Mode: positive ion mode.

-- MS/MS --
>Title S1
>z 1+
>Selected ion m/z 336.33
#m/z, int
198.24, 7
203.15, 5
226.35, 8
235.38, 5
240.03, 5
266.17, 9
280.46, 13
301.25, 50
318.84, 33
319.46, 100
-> Best ion formula, uncertain: C22H42NO+. The call may need more than this one scan. Observed at 6094 s. Collision energy 35.

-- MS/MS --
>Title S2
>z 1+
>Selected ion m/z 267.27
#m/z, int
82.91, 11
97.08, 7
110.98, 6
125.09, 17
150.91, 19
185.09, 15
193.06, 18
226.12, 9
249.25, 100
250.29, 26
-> Best ion formula, uncertain: C18H35O+. The call may need more than this one scan. Observed at 6183 s. Collision energy 35.

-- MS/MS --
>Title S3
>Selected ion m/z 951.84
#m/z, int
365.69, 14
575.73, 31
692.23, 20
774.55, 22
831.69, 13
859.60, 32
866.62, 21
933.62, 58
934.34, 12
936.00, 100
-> Best ion formula, uncertain: C62H111O6+. This scan alone may not settle the call. Observed at 6089 s. Collision energy 35.

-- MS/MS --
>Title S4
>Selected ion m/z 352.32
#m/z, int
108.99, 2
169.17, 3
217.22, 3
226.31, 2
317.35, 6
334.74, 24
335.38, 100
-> Best ion formula, uncertain: C22H42NO2+. This scan alone may not settle the call. Observed at 6155 s. Collision energy 35.

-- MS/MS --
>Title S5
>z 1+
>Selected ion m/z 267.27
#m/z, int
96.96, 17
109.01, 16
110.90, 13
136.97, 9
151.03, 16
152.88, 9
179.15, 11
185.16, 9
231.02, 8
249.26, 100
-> Best ion formula, uncertain: C18H35O+. This scan alone may not settle the call. Confidence 0.70. Observed at 6206 s. Collision energy 35.

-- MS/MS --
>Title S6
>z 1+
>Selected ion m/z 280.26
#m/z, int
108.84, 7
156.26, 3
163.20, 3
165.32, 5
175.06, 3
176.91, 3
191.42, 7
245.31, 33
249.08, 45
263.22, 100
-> Best ion formula, uncertain: C18H34NO+. This scan alone may not settle the call. Observed at 6107 s. Collision energy 35.

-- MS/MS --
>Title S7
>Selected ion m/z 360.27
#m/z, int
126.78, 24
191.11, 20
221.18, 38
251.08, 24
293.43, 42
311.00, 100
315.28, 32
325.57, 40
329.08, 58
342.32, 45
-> Best ion formula, uncertain: C19H38NO5+. The call may need more than this one scan. The spectrum may be mixed. Observed at 6231 s. Collision energy 35.

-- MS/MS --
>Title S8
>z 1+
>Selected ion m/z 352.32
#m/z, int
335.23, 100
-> Best ion formula, uncertain: C22H42NO2+. This scan alone may not settle the call. Observed at 6156 s. Collision energy 35.

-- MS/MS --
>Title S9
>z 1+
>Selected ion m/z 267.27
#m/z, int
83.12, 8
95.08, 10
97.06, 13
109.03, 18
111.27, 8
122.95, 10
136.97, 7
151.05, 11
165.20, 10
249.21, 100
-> Best ion formula, uncertain: C18H35O+. The call may need more than this one scan. Observed at 6181 s. Collision energy 35.

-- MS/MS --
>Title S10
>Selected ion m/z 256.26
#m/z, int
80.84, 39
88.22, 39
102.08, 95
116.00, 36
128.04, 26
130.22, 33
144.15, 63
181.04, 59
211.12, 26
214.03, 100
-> Best ion formula, uncertain: C16H34NO+. The call may need more than this one scan. Observed at 6266 s. Collision energy 35.

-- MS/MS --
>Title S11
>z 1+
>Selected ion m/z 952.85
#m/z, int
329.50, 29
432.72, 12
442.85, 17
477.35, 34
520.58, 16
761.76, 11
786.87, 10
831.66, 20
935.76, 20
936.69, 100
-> Best ion formula, uncertain: C62H111O6+. What was isolated is the M+1 isotope of that ion. The spectrum may be mixed. Observed at 6097 s. Collision energy 35.

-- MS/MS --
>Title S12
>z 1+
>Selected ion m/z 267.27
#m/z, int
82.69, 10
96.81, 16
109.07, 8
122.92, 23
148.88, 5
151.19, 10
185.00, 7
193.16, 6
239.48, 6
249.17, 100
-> Best ion formula, uncertain: C18H35O+. The call may need more than this one scan. Observed at 6157 s. Collision energy 35.

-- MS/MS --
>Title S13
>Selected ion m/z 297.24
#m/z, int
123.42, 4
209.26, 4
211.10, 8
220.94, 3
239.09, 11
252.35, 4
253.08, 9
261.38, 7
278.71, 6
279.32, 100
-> Best ion formula, uncertain: C18H33O3+. The call may need more than this one scan. Observed at 6119 s. Collision energy 35.

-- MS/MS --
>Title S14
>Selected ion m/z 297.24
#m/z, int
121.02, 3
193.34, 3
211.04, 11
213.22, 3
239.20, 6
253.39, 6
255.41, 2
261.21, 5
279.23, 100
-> Best ion formula, uncertain: C18H33O3+. The call may need more than this one scan. Observed at 6094 s. Collision energy 35.

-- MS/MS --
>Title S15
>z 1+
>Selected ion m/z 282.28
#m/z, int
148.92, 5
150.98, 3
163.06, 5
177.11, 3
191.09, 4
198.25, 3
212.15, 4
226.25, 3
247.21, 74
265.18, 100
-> Best ion formula, uncertain: C18H36NO+. This scan alone may not settle the call. Observed at 6289 s. Collision energy 35.

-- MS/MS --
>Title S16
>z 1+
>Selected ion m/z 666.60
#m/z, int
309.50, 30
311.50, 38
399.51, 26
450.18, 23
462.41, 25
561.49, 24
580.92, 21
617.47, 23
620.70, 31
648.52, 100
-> Best ion formula, uncertain: C41H80NO5+. The call may need more than this one scan. Observed at 6110 s. Collision energy 35.

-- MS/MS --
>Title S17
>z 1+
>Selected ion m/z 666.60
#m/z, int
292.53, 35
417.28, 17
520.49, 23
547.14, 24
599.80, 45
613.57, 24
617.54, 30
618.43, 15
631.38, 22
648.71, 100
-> Best ion formula, uncertain: C41H80NO5+. The call may need more than this one scan. Observed at 6184 s. Collision energy 35.

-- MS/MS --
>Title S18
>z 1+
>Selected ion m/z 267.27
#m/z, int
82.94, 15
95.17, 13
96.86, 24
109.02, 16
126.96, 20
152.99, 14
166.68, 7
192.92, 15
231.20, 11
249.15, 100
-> Best ion formula, uncertain: C18H35O+. The call may need more than this one scan. Observed at 6159 s. Collision energy 35.

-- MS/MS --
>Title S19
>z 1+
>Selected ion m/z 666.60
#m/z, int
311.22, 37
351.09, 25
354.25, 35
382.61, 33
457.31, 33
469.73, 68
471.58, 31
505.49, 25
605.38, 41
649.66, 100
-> Best ion formula, uncertain: C41H80NO5+. The call may need more than this one scan. Observed at 6170 s. Collision energy 35.

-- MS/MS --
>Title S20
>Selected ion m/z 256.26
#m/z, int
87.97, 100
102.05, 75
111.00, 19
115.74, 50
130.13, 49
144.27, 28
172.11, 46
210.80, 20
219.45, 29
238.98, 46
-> Best ion formula, uncertain: C16H34NO+. The call may need more than this one scan. Observed at 6266 s. Collision energy 35.

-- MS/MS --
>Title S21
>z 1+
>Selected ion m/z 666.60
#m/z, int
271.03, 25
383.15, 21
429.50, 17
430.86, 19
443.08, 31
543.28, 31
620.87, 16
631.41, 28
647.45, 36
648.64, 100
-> Best ion formula, uncertain: C41H80NO5+. The call may need more than this one scan. Observed at 6160 s. Collision energy 35.

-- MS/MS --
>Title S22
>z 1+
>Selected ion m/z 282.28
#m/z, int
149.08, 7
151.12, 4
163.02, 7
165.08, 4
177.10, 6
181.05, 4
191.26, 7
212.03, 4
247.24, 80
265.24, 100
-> Best ion formula, uncertain: C18H36NO+. This scan alone may not settle the call. Observed at 6288 s. Collision energy 35.

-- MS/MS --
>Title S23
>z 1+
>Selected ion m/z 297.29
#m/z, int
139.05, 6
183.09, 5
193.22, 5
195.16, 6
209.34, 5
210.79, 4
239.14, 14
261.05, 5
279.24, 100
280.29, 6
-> Best ion formula, uncertain: C18H37N2O+. The call may need more than this one scan. Observed at 6277 s. Collision energy 35.

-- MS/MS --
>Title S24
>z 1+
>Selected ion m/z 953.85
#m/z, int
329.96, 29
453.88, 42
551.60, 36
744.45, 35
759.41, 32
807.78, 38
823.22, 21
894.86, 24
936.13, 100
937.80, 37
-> Best ion formula, uncertain: C62H111O6+. What was isolated is the M+2 isotope of that ion. The spectrum may be mixed. Observed at 6093 s. Collision energy 35.

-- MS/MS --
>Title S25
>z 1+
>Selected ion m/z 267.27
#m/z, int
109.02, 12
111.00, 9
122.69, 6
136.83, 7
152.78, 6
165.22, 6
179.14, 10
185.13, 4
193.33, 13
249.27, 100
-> Best ion formula, uncertain: C18H35O+. This scan alone may not settle the call. Observed at 6208 s. Collision energy 35.

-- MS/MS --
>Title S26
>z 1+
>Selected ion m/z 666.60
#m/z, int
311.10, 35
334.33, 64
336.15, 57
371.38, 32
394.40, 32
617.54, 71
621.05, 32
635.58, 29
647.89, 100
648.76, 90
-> Best ion formula, uncertain: C41H80NO5+. The call may need more than this one scan. Observed at 6158 s. Collision energy 35.

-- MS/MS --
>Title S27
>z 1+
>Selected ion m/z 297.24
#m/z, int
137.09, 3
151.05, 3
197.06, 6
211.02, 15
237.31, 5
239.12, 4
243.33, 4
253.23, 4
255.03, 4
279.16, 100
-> Best ion formula, uncertain: C18H33O3+. The call may need more than this one scan. Observed at 6120 s. Collision energy 35.

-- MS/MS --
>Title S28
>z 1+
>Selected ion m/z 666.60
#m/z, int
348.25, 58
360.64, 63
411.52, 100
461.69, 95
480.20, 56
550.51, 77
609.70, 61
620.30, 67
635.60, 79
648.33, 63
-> Best ion formula, uncertain: C41H80NO5+. The call may need more than this one scan. Observed at 6258 s. Collision energy 35.

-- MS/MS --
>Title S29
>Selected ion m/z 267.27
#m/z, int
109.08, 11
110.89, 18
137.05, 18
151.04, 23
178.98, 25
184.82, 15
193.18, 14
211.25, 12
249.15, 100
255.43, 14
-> Best ion formula, uncertain: C18H35O+. The call may need more than this one scan. Observed at 6105 s. Collision energy 35.

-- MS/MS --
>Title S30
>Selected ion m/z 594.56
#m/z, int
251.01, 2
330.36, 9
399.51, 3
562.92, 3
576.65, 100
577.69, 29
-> Likely inorganic or metal-containing ion. This scan alone may not settle the call. Confidence 0.78. Observed at 6293 s. Collision energy 35.

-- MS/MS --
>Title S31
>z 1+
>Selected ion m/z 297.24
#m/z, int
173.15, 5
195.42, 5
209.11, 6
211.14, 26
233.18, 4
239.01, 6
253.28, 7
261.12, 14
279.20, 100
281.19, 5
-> Best ion formula, uncertain: C18H33O3+. The call may need more than this one scan. Observed at 6092 s. Collision energy 35.

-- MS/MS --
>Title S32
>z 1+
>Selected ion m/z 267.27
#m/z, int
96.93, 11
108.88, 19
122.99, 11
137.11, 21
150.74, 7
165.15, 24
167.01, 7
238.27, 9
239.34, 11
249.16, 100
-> Best ion formula, uncertain: C18H35O+. The call may need more than this one scan. Observed at 6109 s. Collision energy 35.

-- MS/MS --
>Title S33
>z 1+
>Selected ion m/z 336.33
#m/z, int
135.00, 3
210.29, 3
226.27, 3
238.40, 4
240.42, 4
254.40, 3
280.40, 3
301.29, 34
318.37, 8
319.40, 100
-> Best ion formula, uncertain: C22H42NO+. The call may need more than this one scan. Observed at 6095 s. Collision energy 35.

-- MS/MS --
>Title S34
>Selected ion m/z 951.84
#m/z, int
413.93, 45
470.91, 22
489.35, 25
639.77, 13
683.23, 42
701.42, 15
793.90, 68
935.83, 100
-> Best ion formula, uncertain: C62H111O6+. This scan alone may not settle the call. Observed at 6091 s. Collision energy 35.

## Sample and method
Instrument: LTQ-FT (Thermo Fisher Scientific)
Sample metadata: blank or medium control
Title: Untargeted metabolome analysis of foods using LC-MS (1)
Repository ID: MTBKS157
